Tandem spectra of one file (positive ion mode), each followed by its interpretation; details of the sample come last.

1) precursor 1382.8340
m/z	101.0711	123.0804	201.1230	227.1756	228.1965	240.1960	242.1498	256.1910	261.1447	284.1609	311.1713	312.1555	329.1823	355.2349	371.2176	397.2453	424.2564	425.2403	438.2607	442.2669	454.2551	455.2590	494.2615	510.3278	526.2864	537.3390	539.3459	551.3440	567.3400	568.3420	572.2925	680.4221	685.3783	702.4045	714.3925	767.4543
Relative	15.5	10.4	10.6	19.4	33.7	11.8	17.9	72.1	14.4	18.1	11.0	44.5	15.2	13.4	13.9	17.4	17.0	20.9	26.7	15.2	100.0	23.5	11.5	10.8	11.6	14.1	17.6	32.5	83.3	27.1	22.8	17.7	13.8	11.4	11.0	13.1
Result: By mass alone: 123.0804 C8H11O+, 101.0711 C4H9N2O+. Formula: undetermined. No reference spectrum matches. RT = 8.0 min

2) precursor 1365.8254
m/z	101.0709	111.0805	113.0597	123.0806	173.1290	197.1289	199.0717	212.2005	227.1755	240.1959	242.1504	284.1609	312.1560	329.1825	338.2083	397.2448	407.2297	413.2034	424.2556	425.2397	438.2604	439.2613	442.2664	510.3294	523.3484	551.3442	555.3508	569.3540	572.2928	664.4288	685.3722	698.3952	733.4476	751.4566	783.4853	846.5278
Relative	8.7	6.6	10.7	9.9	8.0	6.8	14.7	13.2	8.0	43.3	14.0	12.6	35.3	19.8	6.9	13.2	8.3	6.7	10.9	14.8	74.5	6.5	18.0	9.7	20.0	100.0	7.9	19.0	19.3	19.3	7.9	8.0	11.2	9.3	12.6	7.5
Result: By mass alone: 173.1290 C8H17N2O2+, 123.0806 C8H11O+, 113.0597 C6H9O2+, 111.0805 C7H11O+, 101.0709 C4H9N2O+. Formula: undetermined. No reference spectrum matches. RT = 8.0 min

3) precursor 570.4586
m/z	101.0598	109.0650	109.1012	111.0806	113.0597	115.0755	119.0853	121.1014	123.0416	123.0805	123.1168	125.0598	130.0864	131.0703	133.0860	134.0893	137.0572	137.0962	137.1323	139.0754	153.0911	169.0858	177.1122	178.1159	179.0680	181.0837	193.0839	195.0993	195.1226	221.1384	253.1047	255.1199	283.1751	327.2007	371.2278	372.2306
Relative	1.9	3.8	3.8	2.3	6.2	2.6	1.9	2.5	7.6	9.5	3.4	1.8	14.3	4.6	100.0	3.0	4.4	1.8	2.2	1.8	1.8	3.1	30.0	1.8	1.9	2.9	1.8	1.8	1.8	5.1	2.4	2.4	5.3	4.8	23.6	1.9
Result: Likely formula C29H60O9 ([M+NH4]+, ion C29H64NO9+). Confidence 0.89. RT = 8.0 min.
Peak assignments: 113.0597 C6H9O2+ | 123.0805 C8H11O+ | 131.0703 C6H11O3+ | 133.0860 C6H13O3+ | 177.1122 C8H17O4+ | 221.1384 C10H21O5+ | 283.1751 C12H27O7+ | 327.2007 C14H31O8+ | 371.2278 C16H35O9+ (loss of C13H29N)
Ranked candidates for C29H60O9 [M+NH4]+: CCCCCCCCCCCC(C)OCCOCCOCCOCCOCCOCCOCCOCCO 0.27 | CCCCCCCCCCCCCOCCOCCOCCOCCOCCOCCOCCOCCO 0.18 | other 0.55

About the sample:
Species: Pseudomonas sp. OV286
Mass spectrometer: Q Exactive
Extract: methanol-water (1:1)
Strain: Pseudomonas sp. OV286
Material: culture supernatant
Method: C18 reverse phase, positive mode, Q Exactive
Medium: R2A
Dataset: Populus trees 153 microbial isolates
Accession: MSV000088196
